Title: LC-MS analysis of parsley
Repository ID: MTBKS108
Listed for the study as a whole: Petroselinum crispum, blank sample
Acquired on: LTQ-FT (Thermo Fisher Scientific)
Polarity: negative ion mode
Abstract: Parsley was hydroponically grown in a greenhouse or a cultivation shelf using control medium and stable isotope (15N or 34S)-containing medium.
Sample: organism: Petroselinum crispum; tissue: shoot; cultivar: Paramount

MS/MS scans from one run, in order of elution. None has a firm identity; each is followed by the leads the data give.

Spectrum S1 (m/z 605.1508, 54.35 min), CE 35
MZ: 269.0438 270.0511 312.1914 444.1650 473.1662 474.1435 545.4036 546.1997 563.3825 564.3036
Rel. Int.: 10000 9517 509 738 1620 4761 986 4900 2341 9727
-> Ion formula probably C28H29O15-. A better scan would help confirm this. Some main peaks are unassigned, so the spectrum may be mixed.

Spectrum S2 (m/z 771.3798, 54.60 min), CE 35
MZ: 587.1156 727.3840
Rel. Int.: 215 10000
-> Ion formula probably C38H59O16-. A better scan would help confirm this.

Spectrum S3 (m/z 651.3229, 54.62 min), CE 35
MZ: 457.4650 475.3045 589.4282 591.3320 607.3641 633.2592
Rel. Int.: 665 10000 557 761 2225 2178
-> Ranked ion formulas (unconfirmed): C30H51O15- (score 0.55, explains 38%).

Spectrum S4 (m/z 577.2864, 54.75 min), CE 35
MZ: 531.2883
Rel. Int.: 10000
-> Ion formula C27H45O13-; adduct and structure open. A better scan would help confirm this.

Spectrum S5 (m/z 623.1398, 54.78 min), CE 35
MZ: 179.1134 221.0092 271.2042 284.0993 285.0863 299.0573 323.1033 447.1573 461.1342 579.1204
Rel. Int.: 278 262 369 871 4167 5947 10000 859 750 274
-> Ion formula probably C31H27O14-. A better scan would help confirm this. Some main peaks are unassigned, so the spectrum may be mixed.

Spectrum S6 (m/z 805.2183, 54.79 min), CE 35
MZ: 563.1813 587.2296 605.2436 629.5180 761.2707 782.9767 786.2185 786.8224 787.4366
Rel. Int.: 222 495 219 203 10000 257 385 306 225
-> Ion formula probably C37H41O20-. A better scan would help confirm this. Some main peaks are unassigned, so the spectrum may be mixed.

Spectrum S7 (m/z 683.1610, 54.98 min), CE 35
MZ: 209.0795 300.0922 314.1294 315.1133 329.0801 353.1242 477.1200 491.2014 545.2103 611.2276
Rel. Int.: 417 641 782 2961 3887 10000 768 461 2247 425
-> Ion formula probably C33H31O16-. A better scan would help confirm this.

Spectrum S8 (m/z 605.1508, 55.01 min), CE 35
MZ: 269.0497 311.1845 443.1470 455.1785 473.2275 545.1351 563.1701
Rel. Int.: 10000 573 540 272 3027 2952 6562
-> Ion formula C28H29O15-; adduct and structure open. A better scan would help confirm this.

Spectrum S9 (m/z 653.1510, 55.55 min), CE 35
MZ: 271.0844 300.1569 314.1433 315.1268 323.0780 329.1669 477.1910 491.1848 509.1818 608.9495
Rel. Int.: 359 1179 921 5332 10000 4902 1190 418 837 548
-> Ranked ion formulas (unconfirmed): C24H35N2O15P2- (score 0.19, explains 89%).

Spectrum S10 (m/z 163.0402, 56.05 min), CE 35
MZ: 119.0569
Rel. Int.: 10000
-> Ion formula probably C9H7O3-. Some main peaks are unassigned, so the spectrum may be mixed.

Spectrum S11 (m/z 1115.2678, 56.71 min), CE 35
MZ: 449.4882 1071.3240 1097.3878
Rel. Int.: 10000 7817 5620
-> Ion formula probably C54H51O26-. A better scan would help confirm this. Some main peaks are unassigned, so the spectrum may be mixed.

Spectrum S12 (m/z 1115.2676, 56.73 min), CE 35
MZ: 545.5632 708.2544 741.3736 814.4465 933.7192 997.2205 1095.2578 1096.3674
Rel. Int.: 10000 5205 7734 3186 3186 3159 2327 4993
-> Ion formula probably C54H51O26-. A better scan would help confirm this. Some main peaks are unassigned, so the spectrum may be mixed.

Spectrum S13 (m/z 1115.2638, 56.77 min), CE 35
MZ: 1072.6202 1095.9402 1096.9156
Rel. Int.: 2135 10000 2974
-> Ion formula probably C54H51O26-. A better scan would help confirm this. Some main peaks are unassigned, so the spectrum may be mixed.

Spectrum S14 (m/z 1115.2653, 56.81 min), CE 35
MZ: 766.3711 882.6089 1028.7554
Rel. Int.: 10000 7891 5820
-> Ion formula probably C54H51O26-. A better scan would help confirm this. Some main peaks are unassigned, so the spectrum may be mixed.

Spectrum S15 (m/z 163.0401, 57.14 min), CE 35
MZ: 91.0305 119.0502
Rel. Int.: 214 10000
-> Losses from the precursor: CO2 to 119.0502. Ion formula probably C9H7O3-. A better scan would help confirm this. The spectrum may be mixed.

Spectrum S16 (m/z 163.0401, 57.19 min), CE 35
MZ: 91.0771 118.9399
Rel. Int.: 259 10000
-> Ion formula probably C9H7O3-. A better scan would help confirm this. Some main peaks are unassigned, so the spectrum may be mixed. The spectrum may be mixed.

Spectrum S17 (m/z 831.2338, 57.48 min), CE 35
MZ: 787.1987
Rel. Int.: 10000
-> Ion formula probably C39H43O20-. A better scan would help confirm this. Some main peaks are unassigned, so the spectrum may be mixed.

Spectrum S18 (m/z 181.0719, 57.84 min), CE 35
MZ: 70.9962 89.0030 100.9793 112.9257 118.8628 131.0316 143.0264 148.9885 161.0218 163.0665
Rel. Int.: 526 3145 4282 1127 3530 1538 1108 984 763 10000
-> Ion formula probably C6H13O6-. Some main peaks are unassigned, so the spectrum may be mixed.

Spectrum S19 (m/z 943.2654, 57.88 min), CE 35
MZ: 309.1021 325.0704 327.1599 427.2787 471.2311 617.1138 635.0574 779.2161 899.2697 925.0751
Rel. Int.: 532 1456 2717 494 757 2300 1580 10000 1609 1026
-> Ion formula probably C48H47O20-. A better scan would help confirm this.

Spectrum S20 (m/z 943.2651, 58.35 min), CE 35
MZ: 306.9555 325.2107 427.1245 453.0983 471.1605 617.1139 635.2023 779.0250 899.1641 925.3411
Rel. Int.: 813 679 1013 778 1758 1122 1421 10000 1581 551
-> Ion formula probably C48H47O20-. Some main peaks are unassigned, so the spectrum may be mixed.

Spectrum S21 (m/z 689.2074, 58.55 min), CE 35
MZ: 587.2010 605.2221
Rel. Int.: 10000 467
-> Ion formula probably C33H37O16-. A better scan would help confirm this.

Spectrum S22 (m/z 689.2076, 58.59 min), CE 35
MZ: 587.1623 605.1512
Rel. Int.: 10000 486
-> Ion formula probably C33H37O16-. A better scan would help confirm this.

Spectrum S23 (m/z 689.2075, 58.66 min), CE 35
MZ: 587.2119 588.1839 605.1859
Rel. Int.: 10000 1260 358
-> Ion formula probably C33H37O16-. A better scan would help confirm this.

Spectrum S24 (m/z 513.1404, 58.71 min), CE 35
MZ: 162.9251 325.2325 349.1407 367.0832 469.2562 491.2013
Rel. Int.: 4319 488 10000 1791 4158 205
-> Losses from the precursor: C6H10O4 to 367.0832. Ion formula C26H25O11-; adduct and structure open. A better scan would help confirm this. Some main peaks are unassigned, so the spectrum may be mixed.

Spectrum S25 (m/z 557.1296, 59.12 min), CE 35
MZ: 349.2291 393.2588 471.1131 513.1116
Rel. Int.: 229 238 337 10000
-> Not annotated.

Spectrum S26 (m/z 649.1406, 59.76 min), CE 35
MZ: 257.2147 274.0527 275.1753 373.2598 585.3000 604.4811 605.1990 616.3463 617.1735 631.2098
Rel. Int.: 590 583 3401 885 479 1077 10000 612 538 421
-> Ion formula probably C29H29O17-. A better scan would help confirm this. Some main peaks are unassigned, so the spectrum may be mixed.

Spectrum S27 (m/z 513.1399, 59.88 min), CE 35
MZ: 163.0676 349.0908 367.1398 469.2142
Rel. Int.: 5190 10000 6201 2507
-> Ranked ion formulas (unconfirmed): C19H30O14P- (score 0.17, explains 80%).

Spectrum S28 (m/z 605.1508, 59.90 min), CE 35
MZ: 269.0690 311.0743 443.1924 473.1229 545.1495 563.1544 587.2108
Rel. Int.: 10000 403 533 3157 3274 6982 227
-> Ion formula C28H29O15-; adduct and structure open. A better scan would help confirm this.

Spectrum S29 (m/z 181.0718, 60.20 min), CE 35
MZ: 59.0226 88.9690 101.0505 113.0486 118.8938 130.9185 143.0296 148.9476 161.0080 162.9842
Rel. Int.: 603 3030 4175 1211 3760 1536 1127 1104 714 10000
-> Ion formula probably C6H13O6-. A better scan would help confirm this. Some main peaks are unassigned, so the spectrum may be mixed. The spectrum may be mixed.

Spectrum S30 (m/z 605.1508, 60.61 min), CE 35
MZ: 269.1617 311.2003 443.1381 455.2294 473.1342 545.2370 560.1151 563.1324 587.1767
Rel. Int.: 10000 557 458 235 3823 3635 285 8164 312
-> Ion formula C28H29O15-; adduct and structure open. A better scan would help confirm this.

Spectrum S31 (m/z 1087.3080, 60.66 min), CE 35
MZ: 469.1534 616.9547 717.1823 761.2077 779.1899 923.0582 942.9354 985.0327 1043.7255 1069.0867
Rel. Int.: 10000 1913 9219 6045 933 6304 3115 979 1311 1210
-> Ion formula probably C54H55O24-.

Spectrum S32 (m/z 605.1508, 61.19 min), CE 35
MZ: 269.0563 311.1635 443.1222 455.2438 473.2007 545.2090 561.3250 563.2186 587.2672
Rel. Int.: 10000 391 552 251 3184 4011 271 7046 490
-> Ion formula C28H29O15-; adduct and structure open. A better scan would help confirm this. Some main peaks are unassigned, so the spectrum may be mixed.

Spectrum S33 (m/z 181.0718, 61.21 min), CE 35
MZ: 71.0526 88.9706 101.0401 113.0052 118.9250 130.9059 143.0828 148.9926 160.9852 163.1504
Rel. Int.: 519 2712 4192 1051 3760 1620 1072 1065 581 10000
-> Ion formula probably C6H13O6-. Some main peaks are unassigned, so the spectrum may be mixed.

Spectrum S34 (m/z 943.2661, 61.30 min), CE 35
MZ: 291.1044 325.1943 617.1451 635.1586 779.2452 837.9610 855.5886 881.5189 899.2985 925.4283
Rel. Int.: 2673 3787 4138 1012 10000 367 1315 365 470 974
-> Ion formula probably C48H47O20-. A better scan would help confirm this.
